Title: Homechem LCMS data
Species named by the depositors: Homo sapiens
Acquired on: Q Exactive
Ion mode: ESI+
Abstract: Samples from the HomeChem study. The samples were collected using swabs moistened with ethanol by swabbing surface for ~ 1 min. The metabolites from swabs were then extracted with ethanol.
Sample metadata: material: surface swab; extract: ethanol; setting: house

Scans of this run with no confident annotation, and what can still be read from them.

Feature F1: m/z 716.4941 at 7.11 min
81.070 = 4 "C6H9+" | 83.086 = 6 "C6H11+" | 85.102 = 7 "C6H13+" | 87.044 = 6 "C4H7O2+" | 89.060 = 29 | 93.070 = 3 | 95.086 = 4 | 97.101 = 9 "C7H13+" | 107.086 = 5 "C8H11+" | 109.101 = 5 "C8H13+" | 121.065 = 5 "C8H9O+" | 125.096 = 11 "C8H13O+" | 133.086 = 10 | 135.081 = 4 | 147.081 = 4 "C10H11O+" | 149.096 = 3 | 165.091 = 4 "C10H13O2+" | 177.113 = 3 | 189.112 = 4 | 197.118 = 6 "C11H17O3+" | 201.113 = 3 | 215.128 = 100 "C11H19O4+" | 227.128 = 3 | 247.206 = 7 "C17H27O+" | 259.154 = 5 "C13H23O5+" | 291.233 = 6 "C19H31O2+" | 681.457 = 7 "C38H65O10+" | 716.498 = 10 "C38H70NO11+ precursor"
What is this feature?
Tentative composition C38H70NO11+. This scan alone may not settle the call.

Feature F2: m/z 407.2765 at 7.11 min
79.055 = 14 "C6H7+" | 81.070 = 50 "C6H9+" | 83.086 = 17 "C6H11+" | 91.054 = 11 "C7H7+" | 93.070 = 17 "C7H9+" | 95.086 = 35 "C7H11+" | 97.065 = 14 "C6H9O+" | 97.101 = 10 "C7H13+" | 105.070 = 14 "C8H9+" | 107.086 = 24 "C8H11+" | 109.065 = 13 "C7H9O+" | 109.101 = 26 "C8H13+" | 119.086 = 18 "C9H11+" | 121.101 = 21 "C9H13+" | 123.117 = 11 "C9H15+" | 131.086 = 14 "C10H11+" | 133.102 = 19 "C10H13+" | 135.117 = 18 "C10H15+" | 145.101 = 17 "C11H13+" | 149.024 = 100 | 159.117 = 18 "C12H15+" | 173.133 = 10 "C13H17+" | 189.164 = 9 "C14H21+" | 223.149 = 10 "C17H19+" | 371.295 = 32 | 389.253 = 24 | 389.301 = 28 | 407.275 = 47 "C22H40NaO5+ precursor"
What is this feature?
Tentative composition C22H40NaO5+. This ion alone may not settle the call.

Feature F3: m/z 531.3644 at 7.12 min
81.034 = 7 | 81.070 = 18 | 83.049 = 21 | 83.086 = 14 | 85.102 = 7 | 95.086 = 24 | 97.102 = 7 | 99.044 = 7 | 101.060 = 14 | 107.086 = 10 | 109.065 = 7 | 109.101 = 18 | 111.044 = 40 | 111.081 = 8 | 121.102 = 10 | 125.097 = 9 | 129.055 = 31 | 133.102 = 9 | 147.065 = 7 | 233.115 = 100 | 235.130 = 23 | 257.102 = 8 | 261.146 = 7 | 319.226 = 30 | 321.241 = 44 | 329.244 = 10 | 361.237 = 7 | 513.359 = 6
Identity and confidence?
Low-mass fragments fit 133.102 C10H13+, 129.055 C6H9O3+, 125.097 C8H13O+, 121.102 C9H13+, 111.081 C7H11O+, 111.044 C6H7O2+, 109.101 C8H13+, 109.065 C7H9O+, 107.086 C8H11+, 101.060 C5H9O2+, 99.044 C5H7O2+, 97.102 C7H13+, 95.086 C7H11+, 85.102 C6H13+, 83.086 C6H11+, 83.049 C5H7O+, 81.070 C6H9+, 81.034 C5H5O+.

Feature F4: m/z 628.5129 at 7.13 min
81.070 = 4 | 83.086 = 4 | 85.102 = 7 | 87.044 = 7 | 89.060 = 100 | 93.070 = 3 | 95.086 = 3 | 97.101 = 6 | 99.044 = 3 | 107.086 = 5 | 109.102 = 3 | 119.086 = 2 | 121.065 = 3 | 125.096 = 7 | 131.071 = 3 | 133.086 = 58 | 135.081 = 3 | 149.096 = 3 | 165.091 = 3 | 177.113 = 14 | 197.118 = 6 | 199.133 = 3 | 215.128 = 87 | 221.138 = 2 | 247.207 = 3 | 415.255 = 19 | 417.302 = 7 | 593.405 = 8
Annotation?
Low-mass fragments fit 133.086 C6H13O3+, 125.096 C8H13O+, 97.101 C7H13+, 89.060 C4H9O2+, 87.044 C4H7O2+, 85.102 C6H13+.

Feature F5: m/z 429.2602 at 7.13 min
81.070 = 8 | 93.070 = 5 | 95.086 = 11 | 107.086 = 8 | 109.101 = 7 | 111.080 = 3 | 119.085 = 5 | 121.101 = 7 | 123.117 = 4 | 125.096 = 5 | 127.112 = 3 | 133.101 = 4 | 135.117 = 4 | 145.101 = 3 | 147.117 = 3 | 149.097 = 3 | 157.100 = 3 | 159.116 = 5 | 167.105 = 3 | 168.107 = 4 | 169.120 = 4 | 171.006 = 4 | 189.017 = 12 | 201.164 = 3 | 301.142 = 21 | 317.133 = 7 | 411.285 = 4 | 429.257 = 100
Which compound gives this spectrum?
Low-mass fragments fit 149.097 C10H13O+, 147.117 C11H15+, 145.101 C11H13+, 135.117 C10H15+, 133.101 C10H13+, 127.112 C8H15O+, 123.117 C9H15+, 121.101 C9H13+, 119.085 C9H11+, 109.101 C8H13+, 107.086 C8H11+, 95.086 C7H11+, 93.070 C7H9+, 81.070 C6H9+.

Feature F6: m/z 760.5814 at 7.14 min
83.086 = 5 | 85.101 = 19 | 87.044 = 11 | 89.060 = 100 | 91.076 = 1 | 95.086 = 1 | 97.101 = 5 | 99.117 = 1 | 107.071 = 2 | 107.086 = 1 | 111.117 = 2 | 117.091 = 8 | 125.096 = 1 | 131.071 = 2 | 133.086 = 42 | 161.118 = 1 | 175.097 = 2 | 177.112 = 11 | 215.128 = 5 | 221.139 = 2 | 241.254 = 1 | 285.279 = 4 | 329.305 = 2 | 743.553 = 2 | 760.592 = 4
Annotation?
Low-mass fragments fit 133.086 C6H13O3+, 117.091 C6H13O2+, 97.101 C7H13+, 89.060 C4H9O2+, 87.044 C4H7O2+, 85.101 C6H13+, 83.086 C6H11+.

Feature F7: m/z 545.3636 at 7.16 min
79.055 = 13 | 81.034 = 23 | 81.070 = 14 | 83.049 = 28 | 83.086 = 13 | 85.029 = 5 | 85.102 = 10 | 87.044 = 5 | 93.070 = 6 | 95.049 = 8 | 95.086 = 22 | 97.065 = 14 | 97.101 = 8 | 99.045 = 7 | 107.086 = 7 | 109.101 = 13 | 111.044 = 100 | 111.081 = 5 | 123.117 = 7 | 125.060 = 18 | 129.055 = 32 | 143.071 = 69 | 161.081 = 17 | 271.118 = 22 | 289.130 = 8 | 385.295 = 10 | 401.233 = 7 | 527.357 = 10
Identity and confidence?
Low-mass fragments fit 143.071 C7H11O3+, 129.055 C6H9O3+, 125.060 C7H9O2+, 123.117 C9H15+, 111.081 C7H11O+, 111.044 C6H7O2+, 109.101 C8H13+, 107.086 C8H11+, 99.045 C5H7O2+, 97.101 C7H13+, 97.065 C6H9O+, 95.086 C7H11+, 95.049 C6H7O+, 93.070 C7H9+, 87.044 C4H7O2+, 85.102 C6H13+, 85.029 C4H5O2+, 83.086 C6H11+, 83.049 C5H7O+, 81.070 C6H9+, 81.034 C5H5O+, 79.055 C6H7+.

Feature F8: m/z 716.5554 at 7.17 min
81.070 = 1 | 83.086 = 4 "C6H11+" | 85.101 = 18 "C6H13+" | 87.044 = 11 "C4H7O2+" | 89.060 = 100 "C4H9O2+" | 95.086 = 1 | 97.101 = 5 "C7H13+" | 99.117 = 1 | 107.071 = 1 | 111.117 = 2 | 117.091 = 8 "C6H13O2+" | 125.096 = 1 | 125.133 = 1 | 131.070 = 2 | 133.086 = 44 "C6H13O3+" | 161.118 = 1 | 175.097 = 1 | 177.112 = 14 "C8H17O4+" | 197.227 = 1 | 215.128 = 4 | 221.139 = 2 | 241.254 = 1 | 283.176 = 1 | 285.280 = 5 "C18H37O2+" | 329.306 = 3 | 503.310 = 1 | 699.529 = 4
Best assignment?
Tentatively CCCCCCCCCCCCCCOCCOCCOCCOCCOCCOCCOCCOCCOCCOCCOCCO or a related isomer (C36H74O12, [M+NH4]+). Class: Organooxygen compounds.
Possible structures for C36H74O12 [M+NH4]+ (probability): CCCCCCCCCCCCCCOCCOCCOCCOCCOCCOCCOCCOCCOCCOCCOCCO, p=0.69 | not listed, p=0.31

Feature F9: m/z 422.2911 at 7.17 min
81.070 = 5 "C6H9+" | 83.086 = 7 "C6H11+" | 85.102 = 26 "C6H13+" | 87.044 = 29 "C4H7O2+" | 89.060 = 100 | 93.070 = 7 "C7H9+" | 95.086 = 12 "C7H11+" | 97.101 = 4 "C7H13+" | 103.039 = 9 "C4H7O3+" | 107.070 = 6 "C4H11O3+" | 107.098 = 4 | 109.102 = 12 "C8H13+" | 127.112 = 18 "C8H15O+" | 129.994 = 5 | 131.071 = 6 "C6H11O3+" | 133.086 = 38 | 133.101 = 6 "C10H13+" | 149.024 = 12 "C8H5O3+" | 151.097 = 6 "C6H15O4+" | 159.017 = 4 | 163.097 = 21 "C7H15O4+" | 177.112 = 8 | 187.081 = 4 | 191.091 = 5 "C8H15O5+" | 195.123 = 32 "C8H19O5+" | 209.103 = 8 | 405.356 = 22 | 422.293 = 6 "C24H40NO5+ precursor"
Which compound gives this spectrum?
Tentative composition C24H40NO5+.

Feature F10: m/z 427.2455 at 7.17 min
79.055 = 2 "C6H7+" | 81.070 = 11 "C6H9+" | 83.086 = 4 "C6H11+" | 93.070 = 5 "C7H9+" | 95.086 = 8 "C7H11+" | 97.101 = 4 "C7H13+" | 99.081 = 2 "C6H11O+" | 107.086 = 3 "C8H11+" | 109.065 = 3 "C7H9O+" | 109.101 = 9 "C8H13+" | 121.102 = 4 "C9H13+" | 123.117 = 4 "C9H15+" | 125.096 = 3 "C8H13O+" | 133.102 = 5 "C10H13+" | 135.117 = 2 "C10H15+" | 145.102 = 4 "C11H13+" | 147.118 = 3 "C11H15+" | 149.133 = 3 "C11H17+" | 159.117 = 3 "C12H15+" | 161.133 = 3 "C12H17+" | 167.105 = 14 "C8H16NaO2+" | 189.016 = 9 "C8H6NaO4+" | 197.133 = 3 "C15H17+" | 301.142 = 7 "C16H22NaO4+" | 315.121 = 10 "C16H20NaO5+" | 409.267 = 3 | 409.313 = 5 | 427.248 = 100 "C24H36NaO5+ precursor"
Annotation?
Tentative composition C24H36NaO5+.

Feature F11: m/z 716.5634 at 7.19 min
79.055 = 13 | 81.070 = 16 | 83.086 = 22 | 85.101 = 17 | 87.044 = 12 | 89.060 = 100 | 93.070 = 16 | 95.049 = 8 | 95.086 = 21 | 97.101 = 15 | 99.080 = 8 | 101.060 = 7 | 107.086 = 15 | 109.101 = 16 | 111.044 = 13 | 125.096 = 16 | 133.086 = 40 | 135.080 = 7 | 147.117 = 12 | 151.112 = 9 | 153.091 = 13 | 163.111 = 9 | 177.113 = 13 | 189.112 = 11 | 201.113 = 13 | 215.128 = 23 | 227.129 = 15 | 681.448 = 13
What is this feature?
Low-mass fragments fit 151.112 C10H15O+, 147.117 C11H15+, 133.086 C6H13O3+, 125.096 C8H13O+, 111.044 C6H7O2+, 109.101 C8H13+, 107.086 C8H11+, 99.080 C6H11O+, 97.101 C7H13+, 95.086 C7H11+, 95.049 C6H7O+, 93.070 C7H9+, 89.060 C4H9O2+, 87.044 C4H7O2+, 85.101 C6H13+, 83.086 C6H11+, 81.070 C6H9+, 79.055 C6H7+.

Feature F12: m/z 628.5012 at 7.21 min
83.086 = 4 "C6H11+" | 85.101 = 18 "C6H13+" | 87.044 = 6 "C4H7O2+" | 89.060 = 100 "C4H9O2+" | 97.101 = 4 "C7H13+" | 99.117 = 1 | 107.070 = 1 | 111.117 = 2 | 117.091 = 6 "C6H13O2+" | 131.071 = 1 | 133.086 = 41 "C6H13O3+" | 177.112 = 11 "C8H17O4+" | 215.128 = 1 | 221.139 = 2 | 241.252 = 1 | 285.279 = 4 | 329.305 = 2 | 415.255 = 2 | 611.474 = 5 "C32H67O10+" | 628.503 = 2 "C32H70NO10+ precursor"
What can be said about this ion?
Tentatively CCCCCCCCCCCCCCOCCOCCOCCOCCOCCOCCOCCOCCOCCO or a related isomer (C32H66O10, [M+NH4]+). Class: Organooxygen compounds.

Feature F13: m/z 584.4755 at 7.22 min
83.086 = 3 | 85.101 = 18 "C6H13+" | 87.044 = 5 "C4H7O2+" | 89.060 = 100 "C4H9O2+" | 97.101 = 5 "C7H13+" | 99.117 = 2 | 107.070 = 1 | 111.117 = 3 | 117.091 = 5 "C6H13O2+" | 125.133 = 1 | 131.071 = 1 | 133.086 = 43 "C6H13O3+" | 177.112 = 13 "C8H17O4+" | 197.227 = 1 | 215.128 = 2 | 221.139 = 3 | 241.253 = 1 | 283.175 = 1 | 285.279 = 5 "C18H37O2+" | 327.203 = 1 | 329.305 = 3 | 371.228 = 4 "C16H35O9+" | 567.448 = 9 "C30H63O9+" | 584.476 = 2 "C30H66NO9+ precursor"
Best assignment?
Tentatively CCCCCCCCCCCCCCOCCOCCOCCOCCOCCOCCOCCOCCO or a related isomer (C30H62O9, [M+NH4]+). Class: Organooxygen compounds.
Possible structures for C30H62O9 [M+NH4]+ (probability): CCCCCCCCCCCCCCOCCOCCOCCOCCOCCOCCOCCOCCO, p=0.65 | not listed, p=0.35

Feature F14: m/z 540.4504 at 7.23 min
83.086 = 4 | 85.101 = 19 "C6H13+" | 87.044 = 4 | 89.060 = 100 | 97.101 = 5 "C7H13+" | 99.117 = 2 | 107.070 = 1 | 111.117 = 2 | 113.132 = 1 | 117.091 = 4 | 125.133 = 1 | 133.086 = 45 | 177.112 = 11 | 215.128 = 6 "C11H19O4+" | 221.138 = 2 | 239.149 = 1 | 241.253 = 1 | 283.176 = 2 | 285.279 = 4 | 327.202 = 5 "C14H31O8+" | 329.306 = 3 | 379.212 = 1 | 523.421 = 9 "C28H59O8+"
What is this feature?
Tentatively CCCCCCCCCCCCCCOCCOCCOCCOCCOCCOCCOCCO or a related isomer (C28H58O8, [M+NH4]+). Class: Organooxygen compounds.
Possible structures for C28H58O8 [M+NH4]+ (probability): CCCCCCCCCCCCCCOCCOCCOCCOCCOCCOCCOCCO, p=0.52 | not listed, p=0.48

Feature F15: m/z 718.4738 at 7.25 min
79.055 = 6 "C6H7+" | 81.034 = 9 "C5H5O+" | 81.070 = 11 "C6H9+" | 83.050 = 11 "C5H7O+" | 83.086 = 29 "C6H11+" | 85.101 = 6 "C6H13+" | 93.070 = 8 "C7H9+" | 95.049 = 13 "C6H7O+" | 95.086 = 16 "C7H11+" | 97.101 = 19 "C7H13+" | 107.086 = 11 "C8H11+" | 109.101 = 8 "C8H13+" | 111.044 = 100 "C6H7O2+" | 111.081 = 12 "C7H11O+" | 121.065 = 5 "C8H9O+" | 125.096 = 26 "C8H13O+" | 135.081 = 6 "C9H11O+" | 139.076 = 5 "C8H11O2+" | 157.086 = 9 "C8H13O3+" | 171.102 = 6 "C9H15O3+" | 175.097 = 21 "C8H15O4+" | 189.113 = 26 "C9H17O4+" | 227.128 = 7 "C12H19O4+" | 285.134 = 7 "C14H21O6+" | 299.149 = 9 "C15H23O6+" | 455.229 = 26 | 509.345 = 6 | 665.430 = 13 "C37H61O10+"
Which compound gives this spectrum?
Ion C37H68NO12+, likely [M+NH4]+ of C37H64O12; structure open.

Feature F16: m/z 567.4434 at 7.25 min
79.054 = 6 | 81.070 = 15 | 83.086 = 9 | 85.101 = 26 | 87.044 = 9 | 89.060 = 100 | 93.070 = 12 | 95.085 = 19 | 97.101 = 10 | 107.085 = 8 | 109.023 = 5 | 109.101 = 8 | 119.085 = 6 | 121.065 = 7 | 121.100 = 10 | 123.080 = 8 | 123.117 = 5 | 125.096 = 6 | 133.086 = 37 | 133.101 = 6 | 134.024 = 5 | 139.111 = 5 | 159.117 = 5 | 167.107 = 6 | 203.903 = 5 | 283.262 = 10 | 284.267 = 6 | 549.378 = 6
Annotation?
Low-mass fragments fit 133.101 C10H13+, 133.086 C6H13O3+, 125.096 C8H13O+, 123.117 C9H15+, 119.085 C9H11+, 109.101 C8H13+, 107.085 C8H11+, 97.101 C7H13+, 95.085 C7H11+, 93.070 C7H9+, 89.060 C4H9O2+, 87.044 C4H7O2+, 85.101 C6H13+, 83.086 C6H11+, 81.070 C6H9+, 79.054 C6H7+.

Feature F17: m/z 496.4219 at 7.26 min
83.086 = 4 | 85.101 = 19 "C6H13+" | 87.044 = 3 | 89.060 = 100 | 97.101 = 4 "C7H13+" | 99.117 = 2 | 107.071 = 1 | 111.117 = 2 | 117.091 = 3 | 125.133 = 1 | 133.086 = 47 | 177.112 = 14 | 195.123 = 2 | 197.227 = 1 | 221.139 = 1 | 239.149 = 2 | 241.253 = 1 | 283.176 = 12 "C12H27O7+" | 285.279 = 7 | 329.305 = 2 | 391.343 = 1 | 435.369 = 1 | 479.395 = 20 "C26H55O7+"
Identity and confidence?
Tentatively 3,6,9,12,15,18-Hexaoxadotriacontan-1-ol, CCCCCCCCCCCCCCOCCOCCOCCOCCOCCOCCO or a related isomer (C26H54O7, [M+NH4]+).
Possible structures for C26H54O7 [M+NH4]+ (probability): 3,6,9,12,15,18-Hexaoxadotriacontan-1-ol, CCCCCCCCCCCCCCOCCOCCOCCOCCOCCOCCO, p=0.59 | not listed, p=0.41

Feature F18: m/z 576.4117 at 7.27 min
81.034 = 22 "C5H5O+" | 81.070 = 8 "C6H9+" | 83.049 = 24 "C5H7O+" | 83.086 = 44 "C6H11+" | 85.029 = 2 | 85.101 = 8 "C6H13+" | 93.034 = 4 "C6H5O+" | 93.070 = 2 | 95.049 = 4 | 95.086 = 15 "C7H11+" | 97.101 = 4 | 109.101 = 8 "C8H13+" | 111.044 = 100 "C6H7O2+" | 111.081 = 23 "C7H11O+" | 123.117 = 4 | 129.055 = 24 "C6H9O3+" | 129.091 = 6 "C7H13O2+" | 139.076 = 7 "C8H11O2+" | 157.086 = 19 "C8H13O3+" | 175.097 = 45 "C8H15O4+" | 229.107 = 4 | 239.238 = 6 "C16H31O+" | 249.113 = 3 | 285.134 = 42 "C14H21O6+" | 303.144 = 15 "C14H23O7+" | 385.296 = 11 "C22H41O5+" | 523.364 = 12 "C30H51O7+" | 541.374 = 26 "C30H53O8+"
Annotation?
Tentatively CCCCCCCCCCCCCCCCCC(=O)OC(CO)C1OCC(O)C1OC(=O)CCCCC(=O)O or a related isomer (C30H54O9, [M+NH4]+).

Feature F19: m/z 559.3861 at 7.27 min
81.034 = 22 "C5H5O+" | 81.070 = 10 "C6H9+" | 83.049 = 30 "C5H7O+" | 83.086 = 56 "C6H11+" | 85.029 = 4 | 85.101 = 9 "C6H13+" | 93.034 = 5 "C6H5O+" | 93.070 = 5 "C7H9+" | 95.049 = 5 "C6H7O+" | 95.086 = 19 "C7H11+" | 97.101 = 5 "C7H13+" | 101.060 = 5 "C5H9O2+" | 109.101 = 10 "C8H13+" | 111.044 = 100 "C6H7O2+" | 111.081 = 29 "C7H11O+" | 121.065 = 3 | 123.117 = 4 | 129.055 = 22 "C6H9O3+" | 129.091 = 5 "C7H13O2+" | 139.076 = 8 "C8H11O2+" | 157.086 = 15 "C8H13O3+" | 175.097 = 37 "C8H15O4+" | 239.237 = 4 | 285.134 = 25 "C14H21O6+" | 303.144 = 6 "C14H23O7+" | 385.295 = 6 "C22H41O5+" | 523.362 = 6 "C30H51O7+" | 541.374 = 9 "C30H53O8+"
Identity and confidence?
Ion C30H55O9+, likely [M+H]+ of C30H54O9; structure open.
